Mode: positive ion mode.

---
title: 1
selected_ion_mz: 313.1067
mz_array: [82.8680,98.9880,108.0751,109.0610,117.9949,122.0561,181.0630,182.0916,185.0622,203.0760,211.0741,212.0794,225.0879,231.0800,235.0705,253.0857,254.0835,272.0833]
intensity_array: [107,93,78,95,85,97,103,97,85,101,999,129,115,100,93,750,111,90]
ann: [null,null,null,null,null,null,null,null,null,null,"C14H11O2+",null,null,"C17H11O+",null,"C16H13O3+",null,null]
Ion C18H17O5+, likely [M+H]+ of C18H16O5; structure open. Confidence 0.85. RT 3.9 min.

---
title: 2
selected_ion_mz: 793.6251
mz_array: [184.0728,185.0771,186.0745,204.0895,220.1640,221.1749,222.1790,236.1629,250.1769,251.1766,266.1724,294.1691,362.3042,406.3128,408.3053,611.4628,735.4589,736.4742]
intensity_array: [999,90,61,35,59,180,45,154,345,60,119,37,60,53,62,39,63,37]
ann: ["C5H15NO4P+",null,null,null,null,null,null,"C14H22NO2+",null,null,null,null,"C23H40NO2+",null,null,null,null,null]
Best ion formula, uncertain: C46H86N2O6P+. This scan alone may not settle the call. Confidence 0.51. RT 8.2 min.

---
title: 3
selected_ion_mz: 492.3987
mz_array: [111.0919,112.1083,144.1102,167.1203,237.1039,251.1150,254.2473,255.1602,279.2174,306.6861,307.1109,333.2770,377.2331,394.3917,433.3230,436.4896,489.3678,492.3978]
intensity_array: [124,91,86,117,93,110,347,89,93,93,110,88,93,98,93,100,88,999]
Precursor loses C3H9N to 433.3230. By mass alone: 111.0919 C6H11N2+. Formula: undetermined. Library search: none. RT 8.8 min.

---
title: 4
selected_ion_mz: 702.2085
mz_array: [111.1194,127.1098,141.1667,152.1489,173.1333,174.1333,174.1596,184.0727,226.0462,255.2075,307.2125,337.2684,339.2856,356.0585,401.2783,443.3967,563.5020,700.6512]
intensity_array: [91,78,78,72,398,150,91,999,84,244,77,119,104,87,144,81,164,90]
Reads as siloxane background ion. This scan alone may not settle the call. Confidence 0.93. RT 9.4 min.

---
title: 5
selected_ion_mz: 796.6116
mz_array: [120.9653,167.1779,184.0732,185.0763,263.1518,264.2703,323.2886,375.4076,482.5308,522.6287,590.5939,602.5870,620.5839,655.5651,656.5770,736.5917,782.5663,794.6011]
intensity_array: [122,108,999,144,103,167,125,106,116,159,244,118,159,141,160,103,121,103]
Precursor loses C2H4O2 to 736.5917. Formula: undetermined. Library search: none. RT 9.6 min.

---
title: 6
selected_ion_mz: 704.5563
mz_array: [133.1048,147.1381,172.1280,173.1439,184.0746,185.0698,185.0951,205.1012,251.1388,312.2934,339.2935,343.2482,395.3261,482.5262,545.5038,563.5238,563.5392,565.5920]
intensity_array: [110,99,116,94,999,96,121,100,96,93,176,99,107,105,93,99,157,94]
ann: [null,"C8H19O2+",null,null,"C12H10NO+",null,"C13H13O+","C16H13+","C11H24O4P+",null,"C24H37N+•",null,"C21H48O4P+","C32H68NO+","C33H70O3P+",null,"C37H71O3+","C38H77O2+"]
Best ion formula, uncertain: C39H79NO7P+. Confidence 0.58. RT 9.6 min.

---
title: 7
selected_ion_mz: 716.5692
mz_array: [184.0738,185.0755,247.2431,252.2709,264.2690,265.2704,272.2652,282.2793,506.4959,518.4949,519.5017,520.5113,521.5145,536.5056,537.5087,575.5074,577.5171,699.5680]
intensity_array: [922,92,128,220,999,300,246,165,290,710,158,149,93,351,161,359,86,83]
Precursor loses C6H12O6 to 536.5056. Formula candidates: C40H78NO9+ (score 0.79, explains 78%). If right, neutral C40H77NO9, [M+H]+. Under C40H78NO9+: assigned ions: 577.5171 C37H69O4+, 536.5056 C34H66NO3+, 520.5113 C34H66NO2+, 518.4949 C34H64NO2+, 506.4959 C33H64NO2+, 282.2793 C18H36NO+, 264.2690 C18H34N+, 247.2431 C18H31+. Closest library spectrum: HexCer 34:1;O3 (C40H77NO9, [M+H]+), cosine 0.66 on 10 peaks; too weak to name it. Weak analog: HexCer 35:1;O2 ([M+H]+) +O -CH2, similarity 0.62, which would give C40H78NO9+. RT 9.8 min.

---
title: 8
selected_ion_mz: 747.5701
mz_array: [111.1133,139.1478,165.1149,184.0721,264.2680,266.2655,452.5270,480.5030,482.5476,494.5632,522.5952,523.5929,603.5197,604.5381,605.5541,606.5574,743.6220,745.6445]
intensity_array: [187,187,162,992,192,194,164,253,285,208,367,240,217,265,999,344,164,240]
By mass alone: 139.1478 C10H19+. Formula: undetermined. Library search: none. RT 10.0 min.

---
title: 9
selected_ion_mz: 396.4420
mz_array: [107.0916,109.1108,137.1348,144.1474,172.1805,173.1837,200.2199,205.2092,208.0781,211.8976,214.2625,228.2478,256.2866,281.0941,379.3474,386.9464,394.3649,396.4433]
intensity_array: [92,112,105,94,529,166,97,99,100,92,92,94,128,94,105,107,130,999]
By mass alone: 172.1805 C9H22N3+. Formula: undetermined. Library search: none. RT 10.3 min.

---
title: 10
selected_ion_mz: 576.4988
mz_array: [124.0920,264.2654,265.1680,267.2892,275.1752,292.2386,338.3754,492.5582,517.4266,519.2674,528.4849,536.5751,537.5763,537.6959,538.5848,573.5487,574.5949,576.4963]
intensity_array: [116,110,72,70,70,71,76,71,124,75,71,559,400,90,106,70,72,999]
Best ion formula, uncertain: C34H67NNaO4+. Another ion of the same compound would help confirm this. RT 10.6 min.

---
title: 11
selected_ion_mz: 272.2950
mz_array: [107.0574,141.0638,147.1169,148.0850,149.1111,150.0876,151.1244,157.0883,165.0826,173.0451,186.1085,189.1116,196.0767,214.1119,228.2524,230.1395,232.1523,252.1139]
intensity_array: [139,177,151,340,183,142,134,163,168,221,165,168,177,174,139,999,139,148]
Best ion formula, uncertain: C17H38NO+. Much of the strong signal is not assigned to this ion. RT 11.4 min.

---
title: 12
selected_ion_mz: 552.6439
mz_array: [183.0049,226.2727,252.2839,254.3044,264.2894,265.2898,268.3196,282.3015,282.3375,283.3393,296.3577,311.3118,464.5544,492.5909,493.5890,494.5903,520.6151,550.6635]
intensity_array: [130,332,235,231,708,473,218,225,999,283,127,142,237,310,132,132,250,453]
Precursor loses CH4O to 520.6151. Formula: undetermined. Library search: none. RT 11.5 min.

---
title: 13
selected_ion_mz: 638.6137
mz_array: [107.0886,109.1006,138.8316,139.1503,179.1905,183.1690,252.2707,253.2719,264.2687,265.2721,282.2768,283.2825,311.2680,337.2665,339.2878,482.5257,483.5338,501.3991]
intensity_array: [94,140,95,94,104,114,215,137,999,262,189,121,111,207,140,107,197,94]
By mass alone: 109.1006 C8H13+. Formula: undetermined. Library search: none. RT 11.8 min.

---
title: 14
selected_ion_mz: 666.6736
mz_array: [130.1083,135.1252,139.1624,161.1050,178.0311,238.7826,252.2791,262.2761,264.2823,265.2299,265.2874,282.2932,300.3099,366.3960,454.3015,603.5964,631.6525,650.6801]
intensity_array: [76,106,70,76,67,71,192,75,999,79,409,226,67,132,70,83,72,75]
Formula candidates: C43H88NO3+ (score 0.41, explains 46%). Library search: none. RT 12.1 min.

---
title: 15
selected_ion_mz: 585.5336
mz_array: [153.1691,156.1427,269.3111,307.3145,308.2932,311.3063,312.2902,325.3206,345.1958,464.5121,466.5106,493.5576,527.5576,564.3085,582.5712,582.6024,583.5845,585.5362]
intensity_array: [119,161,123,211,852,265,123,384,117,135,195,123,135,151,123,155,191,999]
Formula candidates: C38H69N2O2+ (score 0.12, explains 42%). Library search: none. RT 12.1 min.

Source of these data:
Source given for the study: Pseudomonas aeruginosa group
Mass spectrometer: maXis
Study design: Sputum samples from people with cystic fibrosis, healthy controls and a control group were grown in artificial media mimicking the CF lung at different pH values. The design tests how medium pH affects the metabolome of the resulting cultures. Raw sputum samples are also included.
Setting: pH 8
Health: cystic fibrosis
Material: sputum culture in artificial CF medium
Study: WinCF pH Experiments
